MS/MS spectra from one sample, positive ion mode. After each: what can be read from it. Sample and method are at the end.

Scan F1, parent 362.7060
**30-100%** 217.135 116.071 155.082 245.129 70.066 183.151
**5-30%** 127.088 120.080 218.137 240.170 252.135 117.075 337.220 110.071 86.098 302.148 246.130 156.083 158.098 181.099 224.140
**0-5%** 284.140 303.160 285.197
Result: By mass alone: 158.098 C11H12N+, 127.088 C6H11N2O+, 120.080 C8H10N+, 116.071 C5H10NO2+, 110.071 C5H8N3+, 86.098 C5H12N+, 70.066 C4H8N+. Possible markers: 120.080 (phenylalanine immonium), 70.066 (proline immonium). No formula scored well. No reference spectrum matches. Eluted at 3.7 min.

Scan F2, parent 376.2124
**30-100%** 120.082 [C8H10N+]
**5-30%** 193.123 [C12H17O2+] 312.196 [C20H26NO2+ (loss of CH2O2 + H2O)] 147.118 [C11H15+] 166.086 [C9H12NO2+] 146.059 121.084 165.128 [C11H17O+] 294.190 131.047 270.154 133.098 137.134 148.117 107.085 [C8H11+]
Result: Likely formula C21H29NO5 ([M+H]+, ion C21H30NO5+). Class: Carboxylic acids and derivatives. A better scan would help confirm this. Eluted at 5.6 min.

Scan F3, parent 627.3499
**30-100%** 383.229 229.155 [C11H21N2O3+] 286.177 [C13H24N3O4+]
**5-30%** 627.348 [precursor] 384.232 155.082 [C7H11N2O2+] 217.134 [C13H17N2O+] 624.034 245.128 230.158 530.298 [C27H40N5O6+ (loss of C5H7NO)] 337.225 252.137 287.180 365.222 127.086 399.201 [C16H27N6O6+]
**0-5%** 385.235 270.148 183.150 302.150 531.300 625.038
Result: [M+H]+ of C32H46N6O7; probably Isoleucine, L-prolyl-phenylalanyl-prolylglycyl-prolyl-, CCC(C)C(NC(=O)C1CCCN1C(=O)CNC(=O)C1CCCN1C(=O)C(Cc1ccccc1)NC(=O)C1CCCN1)C(=O)O or a near isomer. Eluted at 3.6 min.
Candidates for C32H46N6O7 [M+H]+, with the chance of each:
- Isoleucine, L-prolyl-phenylalanyl-prolylglycyl-prolyl-, CCC(C)C(NC(=O)C1CCCN1C(=O)CNC(=O)C1CCCN1C(=O)C(Cc1ccccc1)NC(=O)C1CCCN1)C(=O)O (0.70)
- CC(C)CC(NC(=O)C1CCCN1C(=O)CNC(=O)C1CCCN1C(=O)C(Cc1ccccc1)NC(=O)C1CCCN1)C(=O)O (in silico) (0.03)
- other (0.27)

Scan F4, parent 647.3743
**30-100%** 326.209 [C16H28N3O4+] 229.156 [C11H21N2O3+]
**5-30%** 327.213 419.227 [C16H31N6O7+] 391.228 [C26H31O3+] 211.148 [C16H19+] 230.157
**0-5%** 294.186 [C20H24NO+] 212.104 [C9H14N3O3+] 439.289 183.148 209.090 280.202 70.066
Result: Ion formula probably C32H51N6O8+. A better scan would help confirm this. Eluted at 3.9 min.

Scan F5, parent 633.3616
**30-100%** 312.194 [C15H26N3O4+]
**5-30%** 215.141 [C10H19N2O3+] 313.196 419.229 391.236 294.176 425.273 216.144
**0-5%** 183.153 211.146 126.058 70.066 326.205
Result: Likely formula C31H48N6O8 ([M+H]+, ion C31H49N6O8+). Eluted at 3.7 min.

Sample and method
Species: Homo sapiens
Instrument: maXis
Preparation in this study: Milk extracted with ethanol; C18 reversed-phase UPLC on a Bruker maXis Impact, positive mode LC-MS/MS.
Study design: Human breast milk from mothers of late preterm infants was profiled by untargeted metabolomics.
This injection: extract: ethanol; clinical group: healthy; material: breast milk; method: C18 RP-UPLC, positive mode, Bruker maXis Impact
